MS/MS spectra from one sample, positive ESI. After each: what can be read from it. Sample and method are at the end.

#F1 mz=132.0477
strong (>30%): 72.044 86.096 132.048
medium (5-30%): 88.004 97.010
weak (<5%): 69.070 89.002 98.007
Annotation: Tentative composition C5H10NOS+. May be an in-source fragment. Retention time: 313 s.

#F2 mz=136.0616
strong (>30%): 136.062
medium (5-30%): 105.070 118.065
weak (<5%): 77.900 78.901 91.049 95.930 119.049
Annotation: Ion formula C5H6N5+; adduct and structure open. A better scan would help confirm this. Retention time: 315 s.

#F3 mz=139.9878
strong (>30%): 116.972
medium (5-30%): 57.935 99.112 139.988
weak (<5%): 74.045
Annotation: Likely inorganic or metal-containing ion. Confidence 0.65. Retention time: 317 s.

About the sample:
Source: Mus musculus
MS platform: Q Exactive
Material: ileum
Genotype: wild type
Extract: 70% methanol
Study: BAAT knockout mouse metabolome
